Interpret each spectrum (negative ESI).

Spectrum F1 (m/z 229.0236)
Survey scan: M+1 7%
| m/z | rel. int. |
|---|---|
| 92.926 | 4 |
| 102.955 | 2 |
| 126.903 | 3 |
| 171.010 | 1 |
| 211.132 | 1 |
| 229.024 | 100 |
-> Likely inorganic or metal-containing ion. It comes off at 18.2 min. Energy setting: 25.

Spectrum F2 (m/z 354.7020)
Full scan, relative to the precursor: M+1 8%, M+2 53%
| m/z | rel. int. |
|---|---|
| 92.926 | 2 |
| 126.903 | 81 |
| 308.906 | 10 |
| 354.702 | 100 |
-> Likely inorganic or metal-containing ion. It comes off at 18.2 min. Energy setting: 25.

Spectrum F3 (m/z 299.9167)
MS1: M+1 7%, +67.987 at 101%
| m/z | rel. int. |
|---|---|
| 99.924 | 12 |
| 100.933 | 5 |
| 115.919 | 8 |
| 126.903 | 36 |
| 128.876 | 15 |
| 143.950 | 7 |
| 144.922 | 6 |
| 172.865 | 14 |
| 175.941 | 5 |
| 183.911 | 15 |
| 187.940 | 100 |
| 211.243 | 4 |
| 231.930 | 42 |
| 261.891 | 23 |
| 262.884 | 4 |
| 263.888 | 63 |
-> Likely inorganic or metal-containing ion. It comes off at 18.2 min. Energy setting: 25.

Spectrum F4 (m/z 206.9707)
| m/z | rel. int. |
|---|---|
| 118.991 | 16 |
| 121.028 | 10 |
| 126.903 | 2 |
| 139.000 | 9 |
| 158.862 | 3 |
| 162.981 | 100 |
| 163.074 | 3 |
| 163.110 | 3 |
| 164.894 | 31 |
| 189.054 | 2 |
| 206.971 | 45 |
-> Likely inorganic or metal-containing ion. It comes off at 18.2 min. Energy setting: 25.

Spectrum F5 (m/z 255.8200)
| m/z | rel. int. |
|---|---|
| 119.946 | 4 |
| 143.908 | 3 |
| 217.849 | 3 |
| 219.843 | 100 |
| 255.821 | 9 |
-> Likely inorganic or metal-containing ion. It comes off at 18.2 min. Energy setting: 25.

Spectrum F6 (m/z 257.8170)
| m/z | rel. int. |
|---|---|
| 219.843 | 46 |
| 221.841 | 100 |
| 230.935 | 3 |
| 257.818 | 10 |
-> Likely inorganic or metal-containing ion. This scan alone may not settle the call. It comes off at 18.2 min. Energy setting: 25.

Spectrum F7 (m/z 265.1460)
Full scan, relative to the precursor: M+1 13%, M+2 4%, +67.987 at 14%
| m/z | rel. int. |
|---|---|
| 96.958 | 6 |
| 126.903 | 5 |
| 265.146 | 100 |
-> Likely inorganic or metal-containing ion. It comes off at 18.2 min. Energy setting: 25.

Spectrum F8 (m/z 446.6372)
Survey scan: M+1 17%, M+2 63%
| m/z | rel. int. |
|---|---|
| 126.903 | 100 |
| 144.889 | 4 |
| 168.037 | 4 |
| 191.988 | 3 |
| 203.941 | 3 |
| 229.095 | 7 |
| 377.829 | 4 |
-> Likely inorganic or metal-containing ion. This scan alone may not settle the call. It comes off at 18.2 min. Energy setting: 25.

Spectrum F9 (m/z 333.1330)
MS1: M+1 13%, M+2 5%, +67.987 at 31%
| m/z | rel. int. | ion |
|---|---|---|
| 126.903 | 3 |  |
| 265.146 | 100 | C12H25O4S- (CHNaO2 lost) |
| 265.179 | 3 |  |
-> [M-H+HCOONa]- of C12H26O4S; a weak lead is Dodecyl sulfate, CCCCCCCCCCCCOS(=O)(=O)O or something close to it. Another ion of the same compound would help confirm this. It comes off at 18.2 min. Energy setting: 25.

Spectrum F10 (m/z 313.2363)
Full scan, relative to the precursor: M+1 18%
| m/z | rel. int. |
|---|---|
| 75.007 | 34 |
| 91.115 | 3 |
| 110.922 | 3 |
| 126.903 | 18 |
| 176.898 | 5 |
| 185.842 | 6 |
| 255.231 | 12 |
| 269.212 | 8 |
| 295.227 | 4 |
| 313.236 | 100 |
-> Tentative composition C18H33O4-. This scan alone may not settle the call. It comes off at 18.2 min. Energy setting: 25.

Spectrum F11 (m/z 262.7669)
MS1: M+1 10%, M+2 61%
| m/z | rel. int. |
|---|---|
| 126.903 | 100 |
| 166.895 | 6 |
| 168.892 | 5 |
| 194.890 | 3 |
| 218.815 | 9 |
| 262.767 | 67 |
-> Likely inorganic or metal-containing ion. It comes off at 18.2 min. Energy setting: 25.

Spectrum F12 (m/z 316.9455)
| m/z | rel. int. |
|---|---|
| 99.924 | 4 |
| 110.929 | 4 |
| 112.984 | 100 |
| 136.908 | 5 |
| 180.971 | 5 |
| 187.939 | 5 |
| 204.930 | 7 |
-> Likely inorganic or metal-containing ion. The spectrum may be mixed. It comes off at 18.3 min. Energy setting: 25.

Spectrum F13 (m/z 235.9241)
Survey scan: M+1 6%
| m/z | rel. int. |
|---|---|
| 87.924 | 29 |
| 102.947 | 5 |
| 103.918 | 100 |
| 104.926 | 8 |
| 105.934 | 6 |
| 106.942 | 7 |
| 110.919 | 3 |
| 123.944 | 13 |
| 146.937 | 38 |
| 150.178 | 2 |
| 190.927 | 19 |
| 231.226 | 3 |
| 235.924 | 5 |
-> Likely inorganic or metal-containing ion. It comes off at 18.3 min. Energy setting: 25.

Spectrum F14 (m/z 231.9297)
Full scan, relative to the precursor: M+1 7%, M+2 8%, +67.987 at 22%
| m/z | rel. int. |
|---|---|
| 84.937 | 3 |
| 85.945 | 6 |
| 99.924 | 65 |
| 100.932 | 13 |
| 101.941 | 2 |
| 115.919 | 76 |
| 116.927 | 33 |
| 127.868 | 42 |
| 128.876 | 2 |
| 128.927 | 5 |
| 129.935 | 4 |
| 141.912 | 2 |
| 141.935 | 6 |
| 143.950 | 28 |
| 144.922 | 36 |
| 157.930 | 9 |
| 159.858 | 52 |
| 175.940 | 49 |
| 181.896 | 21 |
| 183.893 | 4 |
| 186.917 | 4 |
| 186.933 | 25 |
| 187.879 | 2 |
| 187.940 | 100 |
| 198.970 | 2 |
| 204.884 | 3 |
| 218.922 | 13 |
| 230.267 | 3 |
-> Likely inorganic or metal-containing ion. It comes off at 18.3 min. Energy setting: 25.

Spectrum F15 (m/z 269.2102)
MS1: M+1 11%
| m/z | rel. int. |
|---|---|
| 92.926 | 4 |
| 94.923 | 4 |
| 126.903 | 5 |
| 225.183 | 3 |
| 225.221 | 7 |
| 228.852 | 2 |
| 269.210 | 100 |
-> Tentative composition C16H29O3-. It comes off at 18.3 min. Energy setting: 25.

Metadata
Sample origin: Mus musculus
Instrument: Thermo Q Exactive Plus Orbitrap
Preparation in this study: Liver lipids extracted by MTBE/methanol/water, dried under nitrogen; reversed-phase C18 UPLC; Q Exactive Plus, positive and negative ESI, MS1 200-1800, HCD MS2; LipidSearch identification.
Genotype: wild type
Method: negative mode, reversed phase C18
Material: liver
Treatment: high-fat diet
Time: 16 weeks
Study: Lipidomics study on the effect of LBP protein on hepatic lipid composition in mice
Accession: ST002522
